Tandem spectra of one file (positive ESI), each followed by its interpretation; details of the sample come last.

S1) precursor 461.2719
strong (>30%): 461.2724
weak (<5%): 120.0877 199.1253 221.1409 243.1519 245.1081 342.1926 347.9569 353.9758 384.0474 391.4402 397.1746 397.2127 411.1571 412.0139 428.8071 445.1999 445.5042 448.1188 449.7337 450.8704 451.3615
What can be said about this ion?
Tentative composition C26H38NO6+. What was isolated is the M+1 isotope of that ion. RT 867 s.

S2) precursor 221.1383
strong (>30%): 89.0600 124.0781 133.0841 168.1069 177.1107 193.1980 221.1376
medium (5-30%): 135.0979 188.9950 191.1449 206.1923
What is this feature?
C10H21O5+; most likely C10H20O5 as [M+H]+. No structure assigned. RT 880 s.

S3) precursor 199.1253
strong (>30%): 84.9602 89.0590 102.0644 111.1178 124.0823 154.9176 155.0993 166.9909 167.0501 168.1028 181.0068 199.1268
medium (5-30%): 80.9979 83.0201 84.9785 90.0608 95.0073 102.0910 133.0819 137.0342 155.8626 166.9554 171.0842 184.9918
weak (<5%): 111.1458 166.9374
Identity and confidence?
No confident formula. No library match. RT 887 s.

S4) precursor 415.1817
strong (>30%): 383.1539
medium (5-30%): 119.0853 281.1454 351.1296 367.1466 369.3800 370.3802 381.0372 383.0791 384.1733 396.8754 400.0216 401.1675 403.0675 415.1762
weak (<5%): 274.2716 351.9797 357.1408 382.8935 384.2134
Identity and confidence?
Losses from the precursor: CH4O to 383.1539. No confident formula. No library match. RT 899 s.

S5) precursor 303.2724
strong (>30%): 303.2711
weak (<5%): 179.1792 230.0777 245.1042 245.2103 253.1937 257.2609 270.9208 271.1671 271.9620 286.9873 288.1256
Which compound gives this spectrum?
Tentative composition C17H36NO3+. What was isolated is the M+1 isotope of that ion. RT 902 s.

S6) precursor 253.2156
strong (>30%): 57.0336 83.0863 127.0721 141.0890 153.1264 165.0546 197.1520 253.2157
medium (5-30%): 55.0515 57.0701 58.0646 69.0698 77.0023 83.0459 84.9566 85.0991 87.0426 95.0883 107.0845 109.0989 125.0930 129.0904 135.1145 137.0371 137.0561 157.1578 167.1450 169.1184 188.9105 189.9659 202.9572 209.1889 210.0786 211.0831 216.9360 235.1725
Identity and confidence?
Composition C16H29O2+; not identified further. Much of the strong signal is not assigned to this ion. RT 908 s.

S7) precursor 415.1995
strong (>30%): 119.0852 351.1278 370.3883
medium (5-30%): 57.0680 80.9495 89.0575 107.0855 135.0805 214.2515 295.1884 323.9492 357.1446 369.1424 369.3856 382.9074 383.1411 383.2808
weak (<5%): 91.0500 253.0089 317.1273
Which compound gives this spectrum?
No confident formula. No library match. RT 910 s.

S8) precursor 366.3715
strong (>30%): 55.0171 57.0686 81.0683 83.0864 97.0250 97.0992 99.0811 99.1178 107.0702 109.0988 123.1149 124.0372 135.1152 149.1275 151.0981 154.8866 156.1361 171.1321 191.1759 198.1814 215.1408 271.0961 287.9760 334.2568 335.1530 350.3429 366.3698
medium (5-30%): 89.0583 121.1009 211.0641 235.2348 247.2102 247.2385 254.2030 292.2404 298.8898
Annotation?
No confident formula. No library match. RT 918 s.

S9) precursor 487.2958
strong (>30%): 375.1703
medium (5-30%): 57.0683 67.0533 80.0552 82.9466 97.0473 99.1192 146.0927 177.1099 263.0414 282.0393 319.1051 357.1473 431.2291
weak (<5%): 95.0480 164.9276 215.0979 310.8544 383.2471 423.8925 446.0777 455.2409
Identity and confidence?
Tentative composition C29H44O4P+. RT 926 s.
Annotated peaks: 67.0533 C5H7+ | 95.0480 C6H7O+ | 375.1703 C21H28O4P+
Possible structures for C29H43O4P [M+H]+ (probability): CC(C)(C)c1cc2c(c(C(C)(C)C)c1)OP(=O)(O)Oc1c(cc(C(C)(C)C)cc1C(C)(C)C)C2 0.38 | not listed 0.62

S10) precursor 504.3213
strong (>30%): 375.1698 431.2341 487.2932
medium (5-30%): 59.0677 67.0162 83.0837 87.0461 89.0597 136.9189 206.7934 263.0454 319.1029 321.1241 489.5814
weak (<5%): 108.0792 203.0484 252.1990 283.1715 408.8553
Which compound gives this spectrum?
C29H47NO4P+; most likely C29H43O4P as [M+NH4]+. No structure assigned. RT 933 s.
Annotated peaks: 263.0454 C13H12O4P+ | 321.1241 C17H22O4P+ | 375.1698 C21H28O4P+ | 431.2341 C25H36O4P+ (C4H11N lost) | 487.2932 C29H44O4P+ (NH3 lost)
Possible structures for C29H43O4P [M+NH4]+ (probability): CC(C)(C)c1cc2c(c(C(C)(C)C)c1)OP(=O)(O)Oc1c(cc(C(C)(C)C)cc1C(C)(C)C)C2 0.32 | COP1(=O)Oc2c(cc(C(C)(C)C)cc2C(C)(C)C)-c2cc(C(C)(C)C)cc(C(C)(C)C)c2O1 0.20 | not listed 0.48

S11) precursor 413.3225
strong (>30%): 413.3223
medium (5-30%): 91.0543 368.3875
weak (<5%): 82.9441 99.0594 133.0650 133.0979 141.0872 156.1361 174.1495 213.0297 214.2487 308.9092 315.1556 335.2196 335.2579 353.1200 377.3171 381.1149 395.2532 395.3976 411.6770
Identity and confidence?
No confident formula. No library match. RT 946 s.

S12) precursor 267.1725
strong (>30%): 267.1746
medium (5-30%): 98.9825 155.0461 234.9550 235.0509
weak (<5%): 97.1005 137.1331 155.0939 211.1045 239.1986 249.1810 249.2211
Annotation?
No confident formula. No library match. RT 947 s.

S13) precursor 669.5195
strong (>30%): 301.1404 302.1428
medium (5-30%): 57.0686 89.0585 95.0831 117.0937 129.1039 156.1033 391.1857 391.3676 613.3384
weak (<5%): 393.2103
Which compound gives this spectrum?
No confident formula. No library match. RT 949 s.

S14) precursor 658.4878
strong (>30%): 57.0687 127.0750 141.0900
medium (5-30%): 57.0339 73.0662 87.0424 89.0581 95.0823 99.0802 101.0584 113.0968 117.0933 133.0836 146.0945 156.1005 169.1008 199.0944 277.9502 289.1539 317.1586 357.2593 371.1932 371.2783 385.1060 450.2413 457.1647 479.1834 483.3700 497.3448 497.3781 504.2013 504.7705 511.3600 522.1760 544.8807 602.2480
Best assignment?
No confident formula. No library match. RT 951 s.

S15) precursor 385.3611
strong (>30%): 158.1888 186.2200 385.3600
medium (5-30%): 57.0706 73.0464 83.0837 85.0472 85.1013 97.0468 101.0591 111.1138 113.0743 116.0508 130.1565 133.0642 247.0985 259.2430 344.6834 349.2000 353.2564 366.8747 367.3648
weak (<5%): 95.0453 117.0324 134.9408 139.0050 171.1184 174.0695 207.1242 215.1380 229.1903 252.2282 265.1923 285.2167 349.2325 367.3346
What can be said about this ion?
No confident formula. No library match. RT 954 s.

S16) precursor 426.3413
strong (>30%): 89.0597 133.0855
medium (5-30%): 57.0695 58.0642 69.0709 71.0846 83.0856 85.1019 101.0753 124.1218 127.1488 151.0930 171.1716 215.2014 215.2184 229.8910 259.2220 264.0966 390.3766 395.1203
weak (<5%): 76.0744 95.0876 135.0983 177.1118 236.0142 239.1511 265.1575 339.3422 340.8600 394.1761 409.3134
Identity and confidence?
C21H48NO7+; most likely C21H44O7 as [M+NH4]+. No structure assigned. Class: Organooxygen compounds. RT 959 s.
Annotated peaks: 57.0695 C4H9+ | 69.0709 C5H9+ | 71.0846 C5H11+ | 83.0856 C6H11+ | 85.1019 C6H13+ | 89.0597 C4H9O2+ | 127.1488 C9H19+ | 133.0855 C6H13O3+ | 177.1118 C8H17O4+ | 215.2014 C13H27O2+ | 409.3134 C21H45O7+ (NH3 lost)
Possible structures for C21H44O7 [M+NH4]+ (probability): CCCCCCCCCOCCOCCOCCOCCOCCOCCO 0.44 | CCCCCCCCCC(O)COCCOCCOCCOCCOCCO 0.04 | not listed 0.52

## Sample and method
Organism or sample type: Mus musculus
Mass spectrometer: 6545 Q-TOF LC/MS
Sample: latitude and longitude as deposited: 40.00 N, 83.02 W; extract: chloroform-methanol-water (1:3:1); health: ARDS; material: bronchoalveolar lavage fluid; treatment: ARDS, engineered EVs (IL10)
Project: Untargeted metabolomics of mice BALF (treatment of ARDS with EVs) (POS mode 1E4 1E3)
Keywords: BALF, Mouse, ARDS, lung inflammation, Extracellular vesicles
